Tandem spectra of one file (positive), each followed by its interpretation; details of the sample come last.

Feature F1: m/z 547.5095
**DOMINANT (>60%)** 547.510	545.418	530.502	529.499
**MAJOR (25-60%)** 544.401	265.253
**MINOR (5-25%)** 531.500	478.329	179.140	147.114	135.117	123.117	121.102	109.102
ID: Losses from the precursor: H2O to 529.499. Best ion formula, uncertain: C36H67O3+. Retention 619 s.

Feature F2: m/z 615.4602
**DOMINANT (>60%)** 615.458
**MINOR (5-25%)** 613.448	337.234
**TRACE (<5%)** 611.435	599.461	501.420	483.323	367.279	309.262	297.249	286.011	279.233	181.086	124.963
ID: Best ion formula, uncertain: C36H64NaO6+. Retention 639 s.

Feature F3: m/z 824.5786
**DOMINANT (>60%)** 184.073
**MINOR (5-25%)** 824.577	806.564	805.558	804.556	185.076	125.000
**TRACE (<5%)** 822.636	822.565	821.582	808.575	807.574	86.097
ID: Probably PC 38:5;O, C46H82NO9P, as [M+H]+. Confidence 0.89. Retention 654 s.

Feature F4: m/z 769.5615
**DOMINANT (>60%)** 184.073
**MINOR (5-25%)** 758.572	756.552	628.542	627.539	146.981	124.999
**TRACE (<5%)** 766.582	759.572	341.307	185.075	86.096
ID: Best ion formula, uncertain: C41H83KN2O6P+. This ion alone may not settle the call. Confidence 0.59. Retention 660 s.

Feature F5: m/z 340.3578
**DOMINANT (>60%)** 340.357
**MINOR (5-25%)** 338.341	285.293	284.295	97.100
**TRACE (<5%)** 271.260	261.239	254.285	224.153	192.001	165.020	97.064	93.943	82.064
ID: Losses from the precursor: C4H8 to 284.295. Best ion formula, uncertain: C22H46NO+. Retention 697 s.

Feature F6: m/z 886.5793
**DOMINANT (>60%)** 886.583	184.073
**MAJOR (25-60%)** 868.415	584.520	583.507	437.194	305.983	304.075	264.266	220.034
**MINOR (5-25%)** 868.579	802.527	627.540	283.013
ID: No formula scored well. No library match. Retention 756 s.

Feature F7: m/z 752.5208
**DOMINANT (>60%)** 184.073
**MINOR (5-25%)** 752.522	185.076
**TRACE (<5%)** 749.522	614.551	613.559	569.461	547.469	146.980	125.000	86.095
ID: Composition C40H76NNaO8P+; not identified further. Class: Glycerophospholipids. A better scan would help confirm this. Confidence 0.96. Retention 769 s.

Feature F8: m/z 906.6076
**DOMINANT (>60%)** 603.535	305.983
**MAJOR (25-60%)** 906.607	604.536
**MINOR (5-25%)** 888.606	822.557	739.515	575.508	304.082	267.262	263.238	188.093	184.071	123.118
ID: Ion C47H89NO13P+, likely [M+NH4]+ of C47H85O13P; structure open. Retention 805 s.

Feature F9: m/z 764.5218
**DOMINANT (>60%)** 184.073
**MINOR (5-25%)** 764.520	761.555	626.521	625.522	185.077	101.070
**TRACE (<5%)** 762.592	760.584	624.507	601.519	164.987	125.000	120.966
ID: Best ion formula, uncertain: C43H75NO8P+. Class: Glycerophospholipids. Confidence 0.90. Retention 820 s.

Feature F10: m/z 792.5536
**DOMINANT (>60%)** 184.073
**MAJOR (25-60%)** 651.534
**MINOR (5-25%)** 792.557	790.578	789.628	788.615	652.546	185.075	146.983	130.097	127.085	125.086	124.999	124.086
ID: Losses from the precursor: C2H8NO4P to 651.534. Composition C45H79NO8P+; not identified further. Class: Glycerophospholipids. A better scan would help confirm this. Confidence 0.91. Retention 868 s.

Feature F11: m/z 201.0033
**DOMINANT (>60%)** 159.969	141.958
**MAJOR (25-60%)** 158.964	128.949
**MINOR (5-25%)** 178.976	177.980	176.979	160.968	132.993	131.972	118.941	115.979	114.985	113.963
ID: Reads as inorganic or metal-containing ion. Confidence 0.80. Retention 900 s.

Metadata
Organism: Homo sapiens
MS platform: maXis 4G
Preparation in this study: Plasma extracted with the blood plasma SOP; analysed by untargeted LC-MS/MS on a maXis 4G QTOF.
Material: blood plasma
Clinical group: liver cirrhosis
Dataset: Nobel twin study blood plasma
MassIVE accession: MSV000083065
